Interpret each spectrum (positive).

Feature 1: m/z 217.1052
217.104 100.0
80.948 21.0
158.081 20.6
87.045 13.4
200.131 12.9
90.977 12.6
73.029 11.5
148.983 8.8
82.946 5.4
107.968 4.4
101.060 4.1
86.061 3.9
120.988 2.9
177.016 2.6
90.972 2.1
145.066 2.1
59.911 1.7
No annotation. Retention 380 s.

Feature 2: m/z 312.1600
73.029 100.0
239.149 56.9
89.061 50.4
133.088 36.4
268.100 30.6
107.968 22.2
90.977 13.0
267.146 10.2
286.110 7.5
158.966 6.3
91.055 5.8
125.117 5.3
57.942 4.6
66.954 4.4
Not annotated. Retention 383 s.

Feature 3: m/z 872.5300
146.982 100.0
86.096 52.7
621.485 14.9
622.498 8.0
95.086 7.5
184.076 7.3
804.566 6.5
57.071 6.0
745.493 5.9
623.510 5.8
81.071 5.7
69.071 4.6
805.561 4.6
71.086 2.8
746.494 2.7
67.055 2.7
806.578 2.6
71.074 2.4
No annotation. Retention 384 s.

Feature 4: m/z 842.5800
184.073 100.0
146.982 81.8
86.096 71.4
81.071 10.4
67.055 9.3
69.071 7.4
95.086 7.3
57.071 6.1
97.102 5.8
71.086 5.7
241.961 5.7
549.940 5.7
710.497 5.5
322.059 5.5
A weak lead: PC 38:4;O2, C46H84NO10P, [M+H]+. Confidence 0.56. Retention 380 s.
Annotated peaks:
  184.073 = C5H15NO4P+
  97.102 = C7H13+
  95.086 = C7H11+
  86.096 = C5H12N+
  81.071 = C6H9+
  71.086 = C5H11+
  69.071 = C5H9+
  67.055 = C5H7+
  57.071 = C4H9+

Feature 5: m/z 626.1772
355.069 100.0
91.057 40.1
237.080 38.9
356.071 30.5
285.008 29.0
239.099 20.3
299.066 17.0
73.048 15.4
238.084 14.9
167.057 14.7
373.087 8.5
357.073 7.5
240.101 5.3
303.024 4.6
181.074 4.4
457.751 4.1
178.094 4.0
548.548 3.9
Likely siloxane background ion. Confidence 0.95. Retention 380 s.

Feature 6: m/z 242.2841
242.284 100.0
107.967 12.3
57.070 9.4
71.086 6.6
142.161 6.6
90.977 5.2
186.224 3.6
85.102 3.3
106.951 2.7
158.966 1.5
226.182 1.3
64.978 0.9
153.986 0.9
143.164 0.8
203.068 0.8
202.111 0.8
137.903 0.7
The ion is C16H36N+. Retention 385 s.

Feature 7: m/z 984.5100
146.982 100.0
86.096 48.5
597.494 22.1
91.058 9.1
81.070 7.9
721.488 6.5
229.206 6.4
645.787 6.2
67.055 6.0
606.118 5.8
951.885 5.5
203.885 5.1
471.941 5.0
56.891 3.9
No annotation. Retention 381 s.

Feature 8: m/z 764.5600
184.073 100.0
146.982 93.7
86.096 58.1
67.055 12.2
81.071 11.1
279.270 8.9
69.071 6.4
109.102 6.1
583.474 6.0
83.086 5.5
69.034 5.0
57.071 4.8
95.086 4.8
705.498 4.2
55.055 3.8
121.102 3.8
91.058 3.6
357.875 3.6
Tentative composition C42H80NNaO7P+. Confidence 0.85. Retention 382 s.
Annotated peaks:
  279.270 = C19H35O+
  146.982 = C2H5NaO4P+
  109.102 = C8H13+
  95.086 = C7H11+
  86.096 = C5H12N+
  83.086 = C6H11+
  81.071 = C6H9+
  69.071 = C5H9+
  69.034 = C4H5O+
  67.055 = C5H7+
  57.071 = C4H9+

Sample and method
Instrument: Q Exactive
Preparation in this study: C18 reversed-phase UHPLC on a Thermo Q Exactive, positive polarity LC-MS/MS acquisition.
Sample: method: C18 RP-UHPLC, positive mode, Q Exactive; run type: pooled QC
Title: ONR HumanStudy
Accession: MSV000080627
